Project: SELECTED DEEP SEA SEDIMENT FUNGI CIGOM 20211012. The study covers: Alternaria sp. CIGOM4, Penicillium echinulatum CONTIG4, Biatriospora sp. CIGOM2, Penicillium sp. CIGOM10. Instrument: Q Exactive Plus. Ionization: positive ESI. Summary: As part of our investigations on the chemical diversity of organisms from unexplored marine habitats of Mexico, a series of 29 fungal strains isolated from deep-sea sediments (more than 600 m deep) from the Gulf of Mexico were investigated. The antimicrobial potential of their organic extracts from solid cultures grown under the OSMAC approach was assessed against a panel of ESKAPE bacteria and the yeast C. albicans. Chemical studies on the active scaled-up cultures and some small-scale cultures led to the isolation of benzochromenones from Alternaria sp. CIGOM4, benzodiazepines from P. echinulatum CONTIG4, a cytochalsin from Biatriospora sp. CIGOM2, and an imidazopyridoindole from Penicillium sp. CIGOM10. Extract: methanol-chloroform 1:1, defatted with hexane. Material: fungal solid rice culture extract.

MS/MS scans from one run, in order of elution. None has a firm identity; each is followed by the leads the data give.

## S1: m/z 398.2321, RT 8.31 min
81.070   170 C6H9+
84.044   236 C4H6NO+
102.055   185 C4H8NO2+
105.070   188 C8H9+
126.055   203 C6H8NO2+
152.034   608 C7H6NO3+
152.071   184 C8H10NO2+
159.117   193
161.133   197
166.086   206 C9H12NO2+
170.045   361 C7H8NO4+
173.133   339
188.055   1000
201.164   375 C15H21+
210.112   353 C11H16NO3+
227.179   229 C17H23+
229.195   482 C17H25+
370.238   366 C23H32NO3+ (loss of CO)
Call: Likely formula C24H31NO4 ([M+H]+, ion C24H32NO4+). Class: Pyrrolines. (p = 0.89).
Structure candidates for C24H31NO4 [M+H]+, most likely first: Altercrasin E, CC=CC1C=C2C=CC3CC(C)CCC3C2(C)C(=O)C12C(=O)NC(C(C)O)C2=O 0.15 | CC=CC=CC1C=CC2CC(C)C=CC2C1(C)C(O)=C1C(=O)NC(C(C)O)C1=O (in silico) 0.10 | something else 0.75

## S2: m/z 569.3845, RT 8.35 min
81.070   65 C6H9+
89.060   76
159.117   88
201.164   108 C15H21+
277.177   521 C15H26NaO3+
278.180   176
279.193   1000 C15H28NaO3+
280.196   124
283.263   221 C18H35O2+
284.294   373
285.298   75
311.294   293 C20H39O2+
312.326   276
313.180   89 C15H30NaO3S+
327.160   334 C15H28NaO4S+
328.164   90
329.176   820 C15H30NaO4S+
330.179   108
Call: Best ion formula, uncertain: C30H58NaO6S+. Another ion of the same compound would help confirm this. (p = 0.67)

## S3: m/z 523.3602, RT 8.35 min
57.070   26 C4H9+
67.054   9 C5H7+
69.070   22 C5H9+
71.086   23 C5H11+
81.070   25 C6H9+
83.086   18 C6H11+
85.101   9 C6H13+
89.060   28
95.085   34 C7H11+
97.101   17 C7H13+
109.101   19 C8H13+
184.073   14
192.063   32
211.094   142 C9H16NaO4+
267.121   48 C12H20NaO5+
313.273   46 C19H37O3+
521.350   22
523.361   1000 precursor
Call: Best ion formula, uncertain: C28H52NaO7+.

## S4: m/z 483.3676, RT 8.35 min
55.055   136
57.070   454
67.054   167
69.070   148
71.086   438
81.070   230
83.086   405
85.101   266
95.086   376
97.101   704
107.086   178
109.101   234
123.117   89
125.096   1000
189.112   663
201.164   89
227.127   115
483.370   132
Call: Formula candidates: C28H51O6+ 0.88. If right, neutral C28H50O6, [M+H]+. If C28H51O6+: main product ions: 227.127 C12H19O4+, 201.164 C15H21+, 189.112 C9H17O4+, 125.096 C8H13O+, 123.117 C9H15+, 109.101 C8H13+, 107.086 C8H11+, 97.101 C7H13+, 95.086 C7H11+, 85.101 C6H13+, 83.086 C6H11+, 81.070 C6H9+, 71.086 C5H11+, 69.070 C5H9+, 67.054 C5H7+, 57.070 C4H9+, 55.055 C4H7+.

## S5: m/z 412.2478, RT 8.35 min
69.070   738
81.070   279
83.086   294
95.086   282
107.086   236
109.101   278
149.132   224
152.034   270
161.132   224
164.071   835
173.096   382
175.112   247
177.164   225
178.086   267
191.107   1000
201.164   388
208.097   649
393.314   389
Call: Formula candidates: C25H34NO4+ 0.84. If right, neutral C25H33NO4, [M+H]+. If C25H34NO4+: assigned ions: 208.097 C11H14NO3+, 201.164 C15H21+, 191.107 C12H15O2+, 178.086 C10H12NO2+, 177.164 C13H21+, 175.112 C12H15O+, 173.096 C12H13O+, 164.071 C9H10NO2+, 152.034 C7H6NO3+, 149.132 C11H17+, 109.101 C8H13+, 107.086 C8H11+, 95.086 C7H11+, 83.086 C6H11+, 81.070 C6H9+, 69.070 C5H9+.

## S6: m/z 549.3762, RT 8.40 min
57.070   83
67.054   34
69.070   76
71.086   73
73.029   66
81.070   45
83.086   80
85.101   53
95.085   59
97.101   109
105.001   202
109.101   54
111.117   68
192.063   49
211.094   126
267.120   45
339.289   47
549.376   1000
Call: Small ions: 111.117 C8H15+, 109.101 C8H13+, 97.101 C7H13+, 95.085 C7H11+, 85.101 C6H13+, 83.086 C6H11+, 81.070 C6H9+, 73.029 C3H5O2+, 71.086 C5H11+, 69.070 C5H9+, 67.054 C5H7+, 57.070 C4H9+.

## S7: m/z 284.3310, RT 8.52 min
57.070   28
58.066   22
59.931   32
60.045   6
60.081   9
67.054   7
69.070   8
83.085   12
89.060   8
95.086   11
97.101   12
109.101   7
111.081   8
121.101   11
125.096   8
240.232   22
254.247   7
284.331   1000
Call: Best ion formula, uncertain: C19H42N+.

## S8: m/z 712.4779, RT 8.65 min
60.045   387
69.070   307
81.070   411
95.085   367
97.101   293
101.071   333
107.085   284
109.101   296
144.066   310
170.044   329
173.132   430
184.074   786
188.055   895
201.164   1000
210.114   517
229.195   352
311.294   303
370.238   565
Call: Formula candidates: C42H66NO8+ 0.71. If right, neutral C42H65NO8, [M+H]+. If C42H66NO8+: fragments: 370.238 C23H32NO3+, 311.294 C20H39O2+, 229.195 C17H25+, 201.164 C15H21+, 188.055 C7H10NO5+, 170.044 C7H8NO4+, 144.066 C6H10NO3+, 109.101 C8H13+, 107.085 C8H11+, 97.101 C7H13+, 95.085 C7H11+, 81.070 C6H9+, 69.070 C5H9+, 60.045 C2H6NO+.

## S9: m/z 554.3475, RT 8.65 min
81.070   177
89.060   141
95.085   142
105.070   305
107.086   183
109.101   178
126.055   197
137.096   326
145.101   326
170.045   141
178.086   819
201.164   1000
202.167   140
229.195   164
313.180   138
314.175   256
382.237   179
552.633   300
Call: Small ions: 145.101 C11H13+, 137.096 C9H13O+, 126.055 C6H8NO2+, 109.101 C8H13+, 107.086 C8H11+, 105.070 C8H9+, 95.085 C7H11+, 89.060 C4H9O2+, 81.070 C6H9+.

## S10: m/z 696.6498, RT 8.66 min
60.045   147
69.070   23
71.086   16
81.070   22
97.101   19
101.071   34
170.045   23
171.138   36
173.132   21
188.055   26
227.200   24
229.196   17
264.268   19
282.279   42 C18H36NO+
300.290   41 C18H38NO2+
311.294   1000 C20H39O2+
312.298   164
696.650   20 precursor
Call: Best ion formula, uncertain: C43H86NO5+. (p = 0.64)

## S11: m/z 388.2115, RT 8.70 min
100.039   272 C4H6NO2+
126.055   284 C6H8NO2+
138.055   259 C7H8NO2+
144.065   683 C6H10NO3+
145.101   306 C11H13+
152.034   526 C7H6NO3+
152.070   346 C8H10NO2+
163.148   278 C12H19+
173.133   679
180.065   645 C9H10NO3+
188.055   774 C7H10NO5+
199.148   931 C15H19+
201.164   545 C15H21+
298.181   661 C19H24NO2+ (loss of C3H6O3)
324.195   611 C21H26NO2+ (loss of CH2O2 + H2O)
342.205   1000
343.209   229
388.210   382 precursor
Call: Likely formula C22H29NO5 ([M+H]+, ion C22H30NO5+). (p = 0.99)

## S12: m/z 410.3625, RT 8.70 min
57.070   106 C4H9+
69.070   473 C5H9+
81.070   100 C6H9+
83.086   145 C6H11+
86.096   1000 C5H12N+
95.086   73 C7H11+
107.085   53 C8H11+
109.101   73 C8H13+
121.101   66 C9H13+
123.117   46 C9H15+
125.132   53 C9H17+
145.101   45 C11H13+
146.118   633 C7H16NO2+
147.119   46
161.132   43
175.112   50 C12H15O+
200.055   49
393.313   58
Call: Likely formula C25H47NO3 ([M+H]+, ion C25H48NO3+). Class: Carboxylic acids and derivatives. (p = 0.75)

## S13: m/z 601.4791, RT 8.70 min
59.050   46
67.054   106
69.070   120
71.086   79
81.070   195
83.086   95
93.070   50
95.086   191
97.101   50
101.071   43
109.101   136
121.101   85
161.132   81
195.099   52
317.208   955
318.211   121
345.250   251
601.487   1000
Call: Small ions: 121.101 C9H13+, 109.101 C8H13+, 97.101 C7H13+, 95.086 C7H11+, 93.070 C7H9+, 83.086 C6H11+, 81.070 C6H9+, 71.086 C5H11+, 69.070 C5H9+, 67.054 C5H7+.

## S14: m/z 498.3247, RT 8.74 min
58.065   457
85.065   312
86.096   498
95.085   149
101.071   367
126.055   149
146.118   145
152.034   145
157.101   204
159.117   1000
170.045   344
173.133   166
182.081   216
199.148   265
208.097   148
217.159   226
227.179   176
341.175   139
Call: Formula candidates: C27H48NO5S+ 0.81. If right, neutral C27H47NO5S, [M+H]+. If C27H48NO5S+: main product ions: 227.179 C17H23+, 217.159 C15H21O+, 208.097 C11H14NO3+, 199.148 C15H19+, 182.081 C9H12NO3+, 170.045 C7H8NO4+, 157.101 C12H13+, 152.034 C7H6NO3+, 146.118 C7H16NO2+, 126.055 C6H8NO2+, 95.085 C7H11+, 86.096 C5H12N+, 85.065 C5H9O+, 58.065 C3H8N+.

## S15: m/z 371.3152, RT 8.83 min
57.070   242 C4H9+
69.070   51 C5H9+
71.086   375 C5H11+
95.085   106 C7H11+
101.060   320 C5H9O2+
111.044   515 C6H7O2+
129.055   1000 C6H9O3+
147.065   683 C6H11O4+
173.132   115
180.065   64
201.164   137 C15H21+
210.112   58
228.195   46
268.263   72
283.263   170 C18H35O2+ (loss of C4H8O2)
324.325   49
369.298   69
369.428   620
Call: Likely Di(2-ethylhexyl) adipate, CCCCC(CC)COC(=O)CCCCC(=O)OCC(CC)CCCC (C22H42O4, [M+H]+). Class: Fatty Acyls. (p = 0.84).
Structure candidates for C22H42O4 [M+H]+, most likely first: Di(2-ethylhexyl) adipate, CCCCC(CC)COC(=O)CCCCC(=O)OCC(CC)CCCC 0.84 | something else 0.16

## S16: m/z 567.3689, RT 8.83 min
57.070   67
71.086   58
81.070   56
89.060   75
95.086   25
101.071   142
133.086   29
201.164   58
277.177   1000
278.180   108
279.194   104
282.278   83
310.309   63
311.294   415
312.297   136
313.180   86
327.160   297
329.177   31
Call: Small ions: 101.071 C4H9N2O+, 89.060 C4H9O2+, 81.070 C6H9+, 71.086 C5H11+, 57.070 C4H9+.

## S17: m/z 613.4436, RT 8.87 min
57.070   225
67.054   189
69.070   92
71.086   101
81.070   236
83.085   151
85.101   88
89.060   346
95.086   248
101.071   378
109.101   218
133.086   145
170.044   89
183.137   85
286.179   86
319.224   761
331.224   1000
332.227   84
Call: Small ions: 133.086 C6H13O3+, 109.101 C8H13+, 101.071 C4H9N2O+, 95.086 C7H11+, 89.060 C4H9O2+, 85.101 C6H13+, 83.085 C6H11+, 81.070 C6H9+, 71.086 C5H11+, 69.070 C5H9+, 67.054 C5H7+, 57.070 C4H9+. Often a marker: 89.060 (polyethylene glycol unit); isomers are possible.

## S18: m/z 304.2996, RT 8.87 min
57.070   15 C4H9+
58.065   46 C3H8N+
91.054   244 C7H7+
173.132   13
212.237   189 C14H30N+ (loss of C7H8)
213.241   18
287.163   15
302.273   14
302.305   74
304.300   1000 precursor
Call: [M]+ of C21H38N; probably Benzododecinium, CCCCCCCCCCCC[N+](C)(C)Cc1ccccc1 or a near isomer. Class: Benzene and substituted derivatives. (p = 0.78).
Structure candidates for C21H38N [M]+, most likely first: Benzododecinium, CCCCCCCCCCCC[N+](C)(C)Cc1ccccc1 0.78 | something else 0.22

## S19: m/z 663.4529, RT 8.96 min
57.070   38
101.071   13
383.141   34
439.203   290 C26H32O4P+
440.207   67
495.266   1000 C30H40O4P+
496.269   301
497.273   26
551.328   237 C34H48O4P+
552.332   76
607.391   26
608.395   10
Call: Likely Tris(2,4-di-tert-butylphenyl)phosphate, CC(C)(C)c1ccc(OP(=O)(Oc2ccc(C(C)(C)C)cc2C(C)(C)C)Oc2ccc(C(C)(C)C)cc2C(C)(C)C)c(C(C)(C)C)c1 (C42H63O4P, [M+H]+). Class: Organic phosphoric acids and derivatives. (p = 0.84).
Structure candidates for C42H63O4P [M+H]+, most likely first: Tris(2,4-di-tert-butylphenyl)phosphate, CC(C)(C)c1ccc(OP(=O)(Oc2ccc(C(C)(C)C)cc2C(C)(C)C)Oc2ccc(C(C)(C)C)cc2C(C)(C)C)c(C(C)(C)C)c1 0.84 | something else 0.16

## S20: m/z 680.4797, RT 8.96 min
57.070   138 C4H9+
89.060   77
101.071   113
149.096   69 C10H13O+
178.086   58
201.164   70 C15H21+
439.201   100
455.197   90
459.268   70
495.266   1000 C30H40O4P+
496.269   289
511.260   197
512.263   60
551.328   632 C34H48O4P+
552.332   201
567.325   114
607.390   187 C38H56O4P+ (loss of C4H11N)
608.397   51
Call: Tentatively Tris(2,4-di-tert-butylphenyl)phosphate, CC(C)(C)c1ccc(OP(=O)(Oc2ccc(C(C)(C)C)cc2C(C)(C)C)Oc2ccc(C(C)(C)C)cc2C(C)(C)C)c(C(C)(C)C)c1 or a related isomer (C42H63O4P, [M+NH4]+). (p = 0.53).
Structure candidates for C42H63O4P [M+NH4]+, most likely first: Tris(2,4-di-tert-butylphenyl)phosphate, CC(C)(C)c1ccc(OP(=O)(Oc2ccc(C(C)(C)C)cc2C(C)(C)C)Oc2ccc(C(C)(C)C)cc2C(C)(C)C)c(C(C)(C)C)c1 0.13 | tris(3,5-ditert-butylphenyl) phosphate, CC(C)(C)c1cc(OP(=O)(Oc2cc(C(C)(C)C)cc(C(C)(C)C)c2)Oc2cc(C(C)(C)C)cc(C(C)(C)C)c2)cc(C(C)(C)C)c1 0.03 | something else 0.84

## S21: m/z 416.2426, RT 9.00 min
71.086   351 C5H11+
81.070   583 C6H9+
95.086   635 C7H11+
107.085   275 C8H11+
109.101   320 C8H13+
116.053   478
123.117   321 C9H15+
152.035   516 C7H6NO3+
159.116   474
161.132   381
170.044   444 C7H8NO4+
173.132   533
188.055   1000 C7H10NO5+
201.163   377 C15H21+
229.195   454 C17H25+
379.336   446
397.347   844
398.350   353
Call: Best ion formula, uncertain: C24H34NO5+. (p = 0.63)

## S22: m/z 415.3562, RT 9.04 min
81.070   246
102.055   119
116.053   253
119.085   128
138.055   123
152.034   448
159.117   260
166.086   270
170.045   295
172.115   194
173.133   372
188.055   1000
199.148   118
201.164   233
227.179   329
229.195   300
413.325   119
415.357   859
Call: Best ion formula, uncertain: C28H47O2+.

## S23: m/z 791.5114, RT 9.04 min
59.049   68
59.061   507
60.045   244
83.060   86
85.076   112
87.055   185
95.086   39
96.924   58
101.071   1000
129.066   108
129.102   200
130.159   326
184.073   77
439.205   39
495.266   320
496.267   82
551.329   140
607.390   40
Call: Small ions: 130.159 C8H20N+, 129.102 C6H13N2O+, 129.066 C5H9N2O2+, 101.071 C4H9N2O+, 87.055 C3H7N2O+, 85.076 C4H9N2+, 83.060 C4H7N2+, 60.045 C2H6NO+, 59.061 C2H7N2+, 59.049 C3H7O+.

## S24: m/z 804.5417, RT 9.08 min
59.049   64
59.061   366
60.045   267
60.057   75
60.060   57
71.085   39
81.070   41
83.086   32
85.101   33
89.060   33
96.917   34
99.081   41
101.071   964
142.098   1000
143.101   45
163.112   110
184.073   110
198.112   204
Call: Small ions: 163.112 C11H15O+, 142.098 C6H12N3O+, 101.071 C4H9N2O+, 60.045 C2H6NO+, 59.061 C2H7N2+, 59.049 C3H7O+.

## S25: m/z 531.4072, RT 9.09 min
55.018   129 C3H3O+
57.070   264 C4H9+
69.070   63 C5H9+
71.086   244 C5H11+
73.029   235 C3H5O2+
83.086   36
85.101   181 C6H13+
89.006   96 C3H5OS+
97.101   80 C7H13+
99.117   22
105.001   1000 C3H5O2S+
106.004   32
106.996   23
111.117   34
115.021   77 C5H7OS+
123.011   56 C3H7O3S+
143.016   317 C6H7O2S+
161.027   23
Call: Likely formula C30H58O5S ([M+H]+, ion C30H59O5S+). Class: Carboxylic acids and derivatives. (p = 0.97).
Structure candidates for C30H58O5S [M+H]+, most likely first: Didodecyl 3,3'-sulphinylbispropionate, CCCCCCCCCCCCOC(=O)CC[S+]([O-])CCC(=O)OCCCCCCCCCCCC 0.30 | CCCCCCCCCCCCOC(=O)CCSCCC(=O)OCCCCCCCCCCCCO (in silico) 0.04 | something else 0.66
